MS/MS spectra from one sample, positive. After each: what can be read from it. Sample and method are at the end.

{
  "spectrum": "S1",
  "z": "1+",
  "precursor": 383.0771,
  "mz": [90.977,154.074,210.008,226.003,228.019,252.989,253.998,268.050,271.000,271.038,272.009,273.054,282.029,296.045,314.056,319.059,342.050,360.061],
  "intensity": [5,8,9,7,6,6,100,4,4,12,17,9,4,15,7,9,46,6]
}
Reads as iron adduct ion (FeC14H21N3O6+). (p = 0.68). RT = 165 s

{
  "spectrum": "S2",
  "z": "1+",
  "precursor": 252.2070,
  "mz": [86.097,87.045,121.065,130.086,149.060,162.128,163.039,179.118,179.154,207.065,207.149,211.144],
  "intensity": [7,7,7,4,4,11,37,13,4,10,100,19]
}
Ion formula probably C14H26N3O+. (p = 0.65). RT = 166 s.
Peak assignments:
- 207.149 C12H19N2O+
- 179.118 C10H15N2O+
- 162.128 C11H16N+
- 121.065 C8H9O+
- 86.097 C5H12N+

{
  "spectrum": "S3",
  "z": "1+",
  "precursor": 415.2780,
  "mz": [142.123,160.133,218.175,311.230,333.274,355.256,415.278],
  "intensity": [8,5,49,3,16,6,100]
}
Ion formula probably C19H40N2NaO6+. (p = 0.50). RT = 166 s.
Peak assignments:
- 415.278 C19H40N2NaO6+ precursor
- 355.256 C17H36N2NaO4+
- 333.274 C17H37N2O4+
- 311.230 C15H32N2NaO3+
- 218.175 C11H24NO3+
- 160.133 C8H18NO2+
- 142.123 C8H16NO+

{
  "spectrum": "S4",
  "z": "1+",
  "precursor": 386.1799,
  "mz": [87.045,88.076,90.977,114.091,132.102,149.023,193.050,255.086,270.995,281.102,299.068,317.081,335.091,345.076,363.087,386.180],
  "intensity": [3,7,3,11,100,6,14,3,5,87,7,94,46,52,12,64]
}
Ion C18H28NO8+, likely [M+H]+ of C18H27NO8; structure open. Class: Benzene and substituted derivatives. (p = 0.87). RT = 168 s.
Peak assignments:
- 386.180 C18H28NO8+ precursor
- 281.102 C14H17O6+
- 193.050 C10H9O4+
- 149.023 C8H5O3+
- 132.102 C6H14NO2+
- 114.091 C6H12NO+
- 88.076 C4H10NO+
Possible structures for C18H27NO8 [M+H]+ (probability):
- O=C(OCCOCCO)c1ccc(C(=O)OCCN(CCO)CCO)cc1 (in silico) 0.15
- none of these 0.85

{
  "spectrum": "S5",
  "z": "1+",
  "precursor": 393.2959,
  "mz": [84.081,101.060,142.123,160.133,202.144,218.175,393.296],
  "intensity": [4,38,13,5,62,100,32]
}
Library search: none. Formula candidates: C19H41N2O6+ (93% of fragment height). If C19H41N2O6+: fragment formulas: 218.175 C11H24NO3+, 202.144 C10H20NO3+, 160.133 C8H18NO2+, 142.123 C8H16NO+, 101.060 C5H9O2+, 84.081 C5H10N+. RT = 168 s

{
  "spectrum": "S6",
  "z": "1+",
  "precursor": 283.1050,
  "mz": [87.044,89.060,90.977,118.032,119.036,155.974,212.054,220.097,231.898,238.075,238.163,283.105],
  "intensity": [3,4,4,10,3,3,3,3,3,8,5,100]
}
Ion formula probably C14H16N2NaO3+. A better scan would help confirm this. RT = 168 s

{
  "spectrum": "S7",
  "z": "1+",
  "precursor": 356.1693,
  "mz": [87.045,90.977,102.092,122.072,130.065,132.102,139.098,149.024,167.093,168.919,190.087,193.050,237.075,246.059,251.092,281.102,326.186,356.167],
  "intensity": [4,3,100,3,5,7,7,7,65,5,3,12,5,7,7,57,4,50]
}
Ion formula probably C17H26NO7+. (p = 0.65). RT = 169 s.
Peak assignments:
- 356.167 C17H26NO7+ precursor
- 281.102 C14H17O6+
- 251.092 C13H15O5+
- 237.075 C12H13O5+
- 193.050 C10H9O4+
- 149.024 C8H5O3+
- 132.102 C6H14NO2+
- 130.065 C9H8N+
- 102.092 C5H12NO+

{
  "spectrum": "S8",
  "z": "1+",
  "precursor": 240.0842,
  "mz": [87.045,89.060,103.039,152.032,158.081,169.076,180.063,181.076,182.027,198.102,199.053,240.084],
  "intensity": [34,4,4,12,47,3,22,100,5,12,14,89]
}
Ion C9H15NNaO5+, likely [M+Na]+ of C9H15NO5; structure open. RT = 171 s

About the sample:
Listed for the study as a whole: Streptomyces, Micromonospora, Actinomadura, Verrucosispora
Mass spectrometer: Q Exactive
Extract: ethyl acetate
Material: bacterial culture crude extract
Medium: medium A1
Method: Q Exactive, C18, positive mode
Time: 7 days
Strain: PTE-005
Data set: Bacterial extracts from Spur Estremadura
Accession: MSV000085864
